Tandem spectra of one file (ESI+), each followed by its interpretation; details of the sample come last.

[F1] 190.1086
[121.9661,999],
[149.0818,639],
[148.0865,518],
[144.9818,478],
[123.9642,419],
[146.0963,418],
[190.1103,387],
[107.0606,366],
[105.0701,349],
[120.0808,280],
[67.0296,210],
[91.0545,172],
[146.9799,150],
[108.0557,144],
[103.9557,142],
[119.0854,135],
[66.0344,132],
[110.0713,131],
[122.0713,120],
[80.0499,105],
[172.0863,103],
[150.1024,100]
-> The ion is C9H12N5+. RT = 5.5 min.
Assigned peaks: 190.1103 = C9H12N5+ (precursor); 150.1024 = C8H12N3+ loss of CN2; 149.0818 = C7H9N4+ loss of C2H3N; 148.0865 = C8H10N3+ loss of CH2N2; 122.0713 = C6H8N3+ loss of C3H4N2; 110.0713 = C5H8N3+ loss of C4H4N2; 108.0557 = C5H6N3+ loss of C4H6N2; 107.0606 = C6H7N2+ loss of C3H5N3; 80.0499 = C5H6N+ loss of C4H6N4; 67.0296 = C3H3N2+ loss of C6H9N3; 66.0344 = C4H4N+ loss of C5H8N4

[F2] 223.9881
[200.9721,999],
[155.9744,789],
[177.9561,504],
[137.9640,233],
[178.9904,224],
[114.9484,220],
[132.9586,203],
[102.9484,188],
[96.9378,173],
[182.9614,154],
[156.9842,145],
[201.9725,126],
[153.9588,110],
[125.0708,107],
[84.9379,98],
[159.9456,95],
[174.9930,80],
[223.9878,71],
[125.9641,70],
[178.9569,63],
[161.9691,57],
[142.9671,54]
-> Reads as inorganic or metal-containing ion. RT = 5.6 min

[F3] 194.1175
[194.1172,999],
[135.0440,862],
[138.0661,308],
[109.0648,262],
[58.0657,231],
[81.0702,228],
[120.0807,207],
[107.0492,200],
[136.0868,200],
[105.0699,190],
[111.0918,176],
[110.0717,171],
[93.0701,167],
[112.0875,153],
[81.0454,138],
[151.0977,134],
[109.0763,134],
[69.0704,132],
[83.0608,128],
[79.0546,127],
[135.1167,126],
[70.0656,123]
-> C11H16NO2+; most likely C11H15NO2 as [M+H]+. No structure assigned. RT = 5.5 min.
Assigned peaks: 194.1172 = C11H16NO2+ (precursor); 135.1167 = C10H15+ loss of CHNO2; 135.0440 = C8H7O2+ loss of C3H9N; 120.0807 = C8H10N+ loss of C3H6O2; 109.0648 = C7H9O+ loss of C4H7NO; 107.0492 = C7H7O+ loss of C4H9NO; 105.0699 = C8H9+ loss of C3H7NO2; 93.0701 = C7H9+ loss of C4H7NO2; 81.0702 = C6H9+ loss of C5H7NO2; 79.0546 = C6H7+ loss of C5H9NO2; 70.0656 = C4H8N+ loss of C7H8O2; 69.0704 = C5H9+ loss of C6H7NO2; 58.0657 = C3H8N+ loss of C8H8O2

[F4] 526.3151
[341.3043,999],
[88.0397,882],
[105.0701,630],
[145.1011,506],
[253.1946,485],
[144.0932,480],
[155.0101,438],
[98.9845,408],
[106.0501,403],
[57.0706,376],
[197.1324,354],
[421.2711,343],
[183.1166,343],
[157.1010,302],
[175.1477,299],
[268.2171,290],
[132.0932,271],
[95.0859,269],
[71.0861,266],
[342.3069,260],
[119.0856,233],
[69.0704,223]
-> Tentatively the lipid LPS 18:0 (C24H48NO9P, [M+H]+). RT = 5.5 min.
Assigned peaks: 421.2711 = C21H42O6P+ loss of C3H7NO3; 341.3043 = C21H41O3+ loss of C3H8NO6P; 197.1324 = C15H17+; 183.1166 = C14H15+; 175.1477 = C13H19+; 157.1010 = C12H13+; 155.0101 = C3H8O5P+; 145.1011 = C11H13+; 119.0856 = C9H11+; 106.0501 = C3H8NO3+; 105.0701 = C8H9+; 98.9845 = H4O4P+; 95.0859 = C7H11+; 88.0397 = C3H6NO2+; 71.0861 = C5H11+; 69.0704 = C5H9+; 57.0706 = C4H9+

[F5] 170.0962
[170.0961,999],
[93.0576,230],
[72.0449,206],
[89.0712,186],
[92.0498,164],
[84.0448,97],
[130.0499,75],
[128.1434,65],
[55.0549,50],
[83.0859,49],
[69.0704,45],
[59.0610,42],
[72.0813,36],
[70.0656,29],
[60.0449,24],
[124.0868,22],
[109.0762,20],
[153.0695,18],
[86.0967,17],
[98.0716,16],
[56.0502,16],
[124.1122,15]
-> The ion is C12H12N+. RT = 5.5 min

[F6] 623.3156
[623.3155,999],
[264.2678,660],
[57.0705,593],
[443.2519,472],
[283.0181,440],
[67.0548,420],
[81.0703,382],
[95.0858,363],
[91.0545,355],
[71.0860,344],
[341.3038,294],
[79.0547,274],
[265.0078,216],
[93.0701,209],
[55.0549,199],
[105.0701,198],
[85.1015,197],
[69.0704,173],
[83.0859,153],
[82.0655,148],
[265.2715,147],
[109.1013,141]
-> The ion is C27H53NaO12P+. This ion alone may not settle the call. RT = 5.6 min.
Assigned peaks: 623.3155 = C27H53NaO12P+ (precursor); 443.2519 = C21H41NaO6P+ loss of C6H12O6; 341.3038 = C21H41O3+; 283.0181 = C6H13NaO9P+; 265.0078 = C6H11NaO8P+; 109.1013 = C8H13+; 105.0701 = C8H9+; 95.0858 = C7H11+; 93.0701 = C7H9+; 91.0545 = C7H7+; 85.1015 = C6H13+; 83.0859 = C6H11+; 81.0703 = C6H9+; 79.0547 = C6H7+; 71.0860 = C5H11+; 69.0704 = C5H9+; 67.0548 = C5H7+; 57.0705 = C4H9+; 55.0549 = C4H7+

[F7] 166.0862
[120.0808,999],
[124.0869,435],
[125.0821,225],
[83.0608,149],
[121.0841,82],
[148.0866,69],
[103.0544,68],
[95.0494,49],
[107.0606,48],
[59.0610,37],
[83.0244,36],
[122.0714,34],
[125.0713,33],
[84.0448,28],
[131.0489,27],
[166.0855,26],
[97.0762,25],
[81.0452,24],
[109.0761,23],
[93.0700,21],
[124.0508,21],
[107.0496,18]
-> Likely Phenylalanine, NC(Cc1ccccc1)C(=O)O (C9H11NO2, [M+H]+). Class: Carboxylic acids and derivatives. RT = 5.5 min.
Structure candidates for C9H11NO2 [M+H]+, most likely first: Phenylalanine, NC(Cc1ccccc1)C(=O)O, p=0.88; other, p=0.12
Assigned peaks: 166.0855 = C9H12NO2+ (precursor); 120.0808 = C8H10N+ phenylalanine immonium; 103.0544 = C8H7+ loss of CH5NO2; 95.0494 = C6H7O+ loss of C3H5NO

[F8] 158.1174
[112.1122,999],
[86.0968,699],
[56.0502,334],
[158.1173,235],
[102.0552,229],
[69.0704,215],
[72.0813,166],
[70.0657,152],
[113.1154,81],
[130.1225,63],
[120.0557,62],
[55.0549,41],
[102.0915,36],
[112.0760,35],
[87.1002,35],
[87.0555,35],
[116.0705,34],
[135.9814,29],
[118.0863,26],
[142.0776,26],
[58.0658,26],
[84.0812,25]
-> C8H16NO2+; most likely C8H15NO2 as [M+H]+. No structure assigned. RT = 5.4 min.
Structure candidates for C8H15NO2 [M+H]+, most likely first: 2-(ethenylamino)-4-methylpentanoic acid, C=CNC(CC(C)C)C(=O)O, p=0.13; 2-methyl-4-(2-methylpropyl)-1,3-oxazolidin-5-one, CC(C)CC1NC(C)OC1=O, p=0.04; other, p=0.83
Assigned peaks: 158.1173 = C8H16NO2+ (precursor); 130.1225 = C7H16NO+ loss of CO; 112.1122 = C7H14N+ loss of CH2O2; 102.0552 = C4H8NO2+ loss of C4H8; 86.0968 = C5H12N+ loss of C3H4O2; 72.0813 = C4H10N+ loss of C4H6O2; 70.0657 = C4H8N+ loss of C4H8O2; 69.0704 = C5H9+ loss of C3H7NO2; 56.0502 = C3H6N+ loss of C5H10O2; 55.0549 = C4H7+ loss of C4H9NO2

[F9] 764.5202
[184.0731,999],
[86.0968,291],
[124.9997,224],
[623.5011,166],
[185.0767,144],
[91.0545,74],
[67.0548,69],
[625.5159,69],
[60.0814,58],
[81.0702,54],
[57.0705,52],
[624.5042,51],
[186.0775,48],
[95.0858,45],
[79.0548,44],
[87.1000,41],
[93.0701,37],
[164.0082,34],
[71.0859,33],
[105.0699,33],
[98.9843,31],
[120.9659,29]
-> Tentative composition C43H75NO8P+. Class: Glycerophospholipids. RT = 5.6 min.
Assigned peaks: 184.0731 = C5H15NO4P+; 124.9997 = C2H6O4P+; 95.0858 = C7H11+; 91.0545 = C7H7+; 86.0968 = C5H12N+; 81.0702 = C6H9+; 79.0548 = C6H7+; 67.0548 = C5H7+; 60.0814 = C3H10N+; 57.0705 = C4H9+

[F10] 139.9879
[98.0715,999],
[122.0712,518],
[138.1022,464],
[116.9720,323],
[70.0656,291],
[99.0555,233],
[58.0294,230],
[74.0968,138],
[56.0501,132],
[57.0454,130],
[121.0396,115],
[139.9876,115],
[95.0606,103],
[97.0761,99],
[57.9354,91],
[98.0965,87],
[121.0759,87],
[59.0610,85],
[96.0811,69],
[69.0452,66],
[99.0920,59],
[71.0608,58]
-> Unknown. RT = 5.5 min

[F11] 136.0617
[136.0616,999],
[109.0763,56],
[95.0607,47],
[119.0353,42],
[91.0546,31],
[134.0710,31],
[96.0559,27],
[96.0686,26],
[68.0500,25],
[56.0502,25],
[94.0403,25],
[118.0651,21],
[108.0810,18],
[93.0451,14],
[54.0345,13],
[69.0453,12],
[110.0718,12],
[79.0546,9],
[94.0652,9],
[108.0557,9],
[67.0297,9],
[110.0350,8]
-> The ion is C5H6N5+. RT = 5.5 min

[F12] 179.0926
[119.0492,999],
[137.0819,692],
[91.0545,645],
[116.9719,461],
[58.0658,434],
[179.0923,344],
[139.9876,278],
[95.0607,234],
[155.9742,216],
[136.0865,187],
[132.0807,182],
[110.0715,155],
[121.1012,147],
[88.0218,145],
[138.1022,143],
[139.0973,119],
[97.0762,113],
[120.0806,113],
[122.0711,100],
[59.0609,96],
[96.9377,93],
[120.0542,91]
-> Tentative composition C8H11N4O+. RT = 5.5 min

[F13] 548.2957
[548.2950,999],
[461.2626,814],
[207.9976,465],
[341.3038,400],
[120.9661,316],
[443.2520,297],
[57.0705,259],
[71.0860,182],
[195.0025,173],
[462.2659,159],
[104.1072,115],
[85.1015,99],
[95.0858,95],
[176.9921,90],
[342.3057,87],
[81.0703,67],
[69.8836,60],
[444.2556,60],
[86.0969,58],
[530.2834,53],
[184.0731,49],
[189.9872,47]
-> The ion is C24H48NNaO9P+. RT = 5.6 min.
Assigned peaks: 548.2950 = C24H48NNaO9P+ (precursor); 530.2834 = C24H46NNaO8P+ loss of H2O; 341.3038 = C21H41O3+; 207.9976 = C3H8NNaO6P+; 195.0025 = C3H9NaO6P+; 189.9872 = C3H6NNaO5P+; 176.9921 = C3H7NaO5P+; 104.1072 = C5H14NO+; 95.0858 = C7H11+; 86.0969 = C5H12N+; 85.1015 = C6H13+; 81.0703 = C6H9+; 71.0860 = C5H11+; 57.0705 = C4H9+

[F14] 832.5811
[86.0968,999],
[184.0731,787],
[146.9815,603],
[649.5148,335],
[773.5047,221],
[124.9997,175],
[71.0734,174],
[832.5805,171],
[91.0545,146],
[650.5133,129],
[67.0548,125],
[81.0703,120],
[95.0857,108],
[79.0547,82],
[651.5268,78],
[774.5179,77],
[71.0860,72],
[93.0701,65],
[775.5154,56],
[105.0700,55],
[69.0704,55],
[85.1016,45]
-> Tentative composition C46H84NNaO8P+. RT = 5.5 min.
Assigned peaks: 832.5805 = C46H84NNaO8P+ (precursor); 146.9815 = C2H5NaO4P+; 105.0700 = C8H9+; 95.0857 = C7H11+; 93.0701 = C7H9+; 91.0545 = C7H7+; 86.0968 = C5H12N+; 85.1016 = C6H13+; 81.0703 = C6H9+; 79.0547 = C6H7+; 71.0860 = C5H11+; 69.0704 = C5H9+; 67.0548 = C5H7+

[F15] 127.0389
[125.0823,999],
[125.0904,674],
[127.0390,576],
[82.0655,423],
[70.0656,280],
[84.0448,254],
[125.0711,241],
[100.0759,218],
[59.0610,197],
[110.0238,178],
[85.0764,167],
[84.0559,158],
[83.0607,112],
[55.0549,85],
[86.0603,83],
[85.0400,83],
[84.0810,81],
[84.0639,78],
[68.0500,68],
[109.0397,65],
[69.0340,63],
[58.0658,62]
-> Fragments with one fitting formula: 85.0400 C3H5N2O+, 69.0340 C4H5O+, 55.0549 C4H7+. RT = 5.6 min

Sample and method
Species: Mus musculus
Instrument: Q Exactive Plus
Treatment: infected, vehicle (water)
Time: 17 days after infection
Health: acute Chagas disease
Method: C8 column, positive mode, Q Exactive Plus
Strain: C3H/HeJ
Material: liver
Data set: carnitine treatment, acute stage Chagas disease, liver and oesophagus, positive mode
